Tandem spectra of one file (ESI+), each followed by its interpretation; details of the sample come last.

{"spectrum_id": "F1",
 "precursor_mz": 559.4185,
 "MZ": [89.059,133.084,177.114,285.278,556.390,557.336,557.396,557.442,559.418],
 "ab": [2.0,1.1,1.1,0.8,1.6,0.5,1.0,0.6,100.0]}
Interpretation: Tentative composition C29H60NaO8+. This scan alone may not settle the call. Observed at 433 s.

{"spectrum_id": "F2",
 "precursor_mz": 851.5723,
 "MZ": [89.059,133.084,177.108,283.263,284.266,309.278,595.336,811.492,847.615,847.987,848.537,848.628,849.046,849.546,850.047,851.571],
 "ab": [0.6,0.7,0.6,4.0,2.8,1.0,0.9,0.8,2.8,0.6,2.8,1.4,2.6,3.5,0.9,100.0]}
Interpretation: Tentative composition C42H84NaO15+. This ion alone may not settle the call. Observed at 435 s.

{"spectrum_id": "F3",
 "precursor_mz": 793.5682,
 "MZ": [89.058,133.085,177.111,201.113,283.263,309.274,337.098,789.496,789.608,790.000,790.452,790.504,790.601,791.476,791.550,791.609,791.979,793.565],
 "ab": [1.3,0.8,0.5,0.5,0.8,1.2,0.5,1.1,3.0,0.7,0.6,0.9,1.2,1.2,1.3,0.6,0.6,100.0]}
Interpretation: Tentative composition C44H83NaO8P+. This ion alone may not settle the call. Observed at 436 s.

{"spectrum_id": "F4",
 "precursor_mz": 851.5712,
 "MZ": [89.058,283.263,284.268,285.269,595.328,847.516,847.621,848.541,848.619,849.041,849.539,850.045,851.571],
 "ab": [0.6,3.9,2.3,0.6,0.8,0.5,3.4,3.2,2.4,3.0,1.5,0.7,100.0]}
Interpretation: Tentative composition C42H84NaO15+. This ion alone may not settle the call. Observed at 436 s.

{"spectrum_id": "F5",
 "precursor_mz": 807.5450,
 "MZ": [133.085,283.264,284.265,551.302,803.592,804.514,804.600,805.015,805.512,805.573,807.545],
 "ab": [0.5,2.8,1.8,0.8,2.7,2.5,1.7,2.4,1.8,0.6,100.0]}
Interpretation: Tentative composition C40H80NaO14+. This ion alone may not settle the call. Observed at 437 s.

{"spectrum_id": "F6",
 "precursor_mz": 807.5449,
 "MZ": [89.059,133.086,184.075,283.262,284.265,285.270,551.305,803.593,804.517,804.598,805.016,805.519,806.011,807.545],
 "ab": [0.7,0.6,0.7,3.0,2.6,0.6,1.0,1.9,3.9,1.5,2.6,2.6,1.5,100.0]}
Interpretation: Tentative composition C40H80NaO14+. This ion alone may not settle the call. Observed at 438 s.

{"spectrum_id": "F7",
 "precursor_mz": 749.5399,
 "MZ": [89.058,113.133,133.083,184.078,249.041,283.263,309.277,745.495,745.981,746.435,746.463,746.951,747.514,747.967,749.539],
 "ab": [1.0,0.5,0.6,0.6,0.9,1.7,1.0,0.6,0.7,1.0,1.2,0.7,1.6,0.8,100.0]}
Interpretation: Tentative composition C40H77O12+. Observed at 438 s.

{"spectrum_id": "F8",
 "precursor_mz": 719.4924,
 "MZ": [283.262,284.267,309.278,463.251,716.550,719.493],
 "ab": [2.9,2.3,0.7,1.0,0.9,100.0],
 "annotation": ["C18H35O2+","","C20H37O2+","C20H40NaO10+","","C36H72NaO12+ (precursor)"]}
Interpretation: Tentative composition C36H72NaO12+. This scan alone may not settle the call. Observed at 439 s.
Chance of each structure for C36H72O12 [M+Na]+: CCCCCCCCCCCCCCCC(=O)OCCOCCOCCOCCOCCOCCOCCOCCOCCOCCO (0.26) | other (0.74)

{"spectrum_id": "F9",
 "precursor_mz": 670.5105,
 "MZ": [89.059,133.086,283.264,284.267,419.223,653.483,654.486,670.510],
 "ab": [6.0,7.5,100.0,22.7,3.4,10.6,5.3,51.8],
 "annotation": ["C4H9O2+","C6H13O3+","C18H35O2+","","","C34H69O11+ (loss of NH3)","","C34H72NO11+ (precursor)"]}
Interpretation: Likely CCCCCCCCCCCCCCCC(=O)OCCOCCOCCOCCOCCOCCOCCOCCOCCO or a close isomer (C34H68O11, [M+NH4]+). Class: Fatty Acyls. Observed at 441 s.
Chance of each structure for C34H68O11 [M+NH4]+: CCCCCCCCCCCCCCCC(=O)OCCOCCOCCOCCOCCOCCOCCOCCOCCO (0.70) | other (0.30)

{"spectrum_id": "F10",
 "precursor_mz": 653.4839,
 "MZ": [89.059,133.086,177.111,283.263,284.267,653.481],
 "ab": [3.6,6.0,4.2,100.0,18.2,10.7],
 "annotation": ["","C6H13O3+","C8H17O4+","C18H35O2+","","C34H69O11+ (precursor)"]}
Interpretation: [M+H]+ of C34H68O11; a weak lead is CCCCCCCCCCCCCCCC(=O)OCCOCCOCCOCCOCCOCCOCCOCCOCCO or something close to it. Observed at 441 s.
Chance of each structure for C34H68O11 [M+H]+: CCCCCCCCCCCCCCCC(=O)OCCOCCOCCOCCOCCOCCOCCOCCOCCO (0.64) | other (0.36)

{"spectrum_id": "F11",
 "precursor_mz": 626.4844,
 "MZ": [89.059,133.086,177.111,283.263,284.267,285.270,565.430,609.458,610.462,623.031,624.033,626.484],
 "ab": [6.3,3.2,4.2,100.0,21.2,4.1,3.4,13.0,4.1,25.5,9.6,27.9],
 "annotation": ["C4H9O2+","","","C18H35O2+","","","","C32H65O10+ (loss of NH3)","","","","C32H68NO10+ (precursor)"]}
Interpretation: Likely CCCCCCCCCCCCCCCC(=O)OCCOCCOCCOCCOCCOCCOCCOCCO or a close isomer (C32H64O10, [M+NH4]+). Class: Fatty Acyls. Observed at 443 s.
Chance of each structure for C32H64O10 [M+NH4]+: CCCCCCCCCCCCCCCC(=O)OCCOCCOCCOCCOCCOCCOCCOCCO (0.70) | other (0.30)

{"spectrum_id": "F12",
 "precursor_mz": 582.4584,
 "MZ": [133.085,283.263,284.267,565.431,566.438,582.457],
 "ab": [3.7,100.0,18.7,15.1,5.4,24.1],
 "annotation": ["","C18H35O2+","","C30H61O9+ (loss of NH3)","","C30H64NO9+ (precursor)"]}
Interpretation: Likely CCCCCCCCCCCCCCCC(=O)OCCOCCOCCOCCOCCOCCOCCO or a close isomer (C30H60O9, [M+NH4]+). Class: Fatty Acyls. Observed at 444 s.
Chance of each structure for C30H60O9 [M+NH4]+: CCCCCCCCCCCCCCCC(=O)OCCOCCOCCOCCOCCOCCOCCO (0.75) | other (0.25)

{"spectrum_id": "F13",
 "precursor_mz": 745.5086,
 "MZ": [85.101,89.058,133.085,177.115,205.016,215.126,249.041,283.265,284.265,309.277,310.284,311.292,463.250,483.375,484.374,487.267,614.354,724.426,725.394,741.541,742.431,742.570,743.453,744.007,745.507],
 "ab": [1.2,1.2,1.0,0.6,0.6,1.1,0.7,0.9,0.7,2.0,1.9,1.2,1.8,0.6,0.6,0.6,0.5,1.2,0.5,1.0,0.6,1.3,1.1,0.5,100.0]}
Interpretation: Tentative composition C38H74NaO12+. Observed at 447 s.

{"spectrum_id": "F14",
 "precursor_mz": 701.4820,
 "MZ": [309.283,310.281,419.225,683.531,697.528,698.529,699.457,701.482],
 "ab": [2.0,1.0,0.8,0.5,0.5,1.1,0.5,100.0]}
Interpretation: Tentative composition C36H70NaO11+. This scan alone may not settle the call. Observed at 448 s.

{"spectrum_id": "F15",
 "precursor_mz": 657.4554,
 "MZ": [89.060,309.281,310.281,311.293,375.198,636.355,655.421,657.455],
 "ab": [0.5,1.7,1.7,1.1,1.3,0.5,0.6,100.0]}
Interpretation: Tentative composition C34H66NaO10+. Observed at 448 s.

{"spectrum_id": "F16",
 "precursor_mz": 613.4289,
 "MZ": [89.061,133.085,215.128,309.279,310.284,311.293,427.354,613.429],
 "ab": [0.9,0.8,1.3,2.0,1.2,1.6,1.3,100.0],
 "annotation": ["","","C11H19O4+","C20H37O2+","","C20H39O2+","","C32H62NaO9+ (precursor)"]}
Interpretation: Likely formula C32H62O9 ([M+Na]+, ion C32H62NaO9+). Observed at 449 s.
Chance of each structure for C32H62O9 [M+Na]+: CCCCCCCCC=CCCCCCCCC(=O)OCCOCCOCCOCCOCCOCCOCCO (in silico) (0.15) | CCCCCCCCC=CCCCCCCCCOCCOCC(OCCO)C1OCC(OCCO)C1OCCO (0.12) | other (0.73)

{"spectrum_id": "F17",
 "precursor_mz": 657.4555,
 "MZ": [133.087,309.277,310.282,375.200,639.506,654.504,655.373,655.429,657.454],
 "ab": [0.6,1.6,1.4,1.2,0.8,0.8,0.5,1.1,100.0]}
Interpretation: Tentative composition C34H66NaO10+. This scan alone may not settle the call. Observed at 450 s.

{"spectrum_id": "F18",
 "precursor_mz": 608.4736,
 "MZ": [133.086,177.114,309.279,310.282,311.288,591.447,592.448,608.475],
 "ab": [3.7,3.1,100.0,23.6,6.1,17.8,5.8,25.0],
 "annotation": ["","","C20H37O2+","","","C32H63O9+ (loss of NH3)","","C32H66NO9+ (precursor)"]}
Interpretation: Likely formula C32H62O9 ([M+NH4]+, ion C32H66NO9+). This ion alone may not settle the call. Observed at 451 s.

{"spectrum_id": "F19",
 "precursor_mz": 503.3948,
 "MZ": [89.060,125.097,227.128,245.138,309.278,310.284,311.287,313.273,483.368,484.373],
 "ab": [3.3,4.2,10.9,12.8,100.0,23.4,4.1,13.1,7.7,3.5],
 "annotation": ["","","C12H19O4+","C12H21O5+","C20H37O2+","","","C19H37O3+","",""]}
Interpretation: Likely formula C28H54O7 ([M+H]+, ion C28H55O7+). Observed at 453 s.
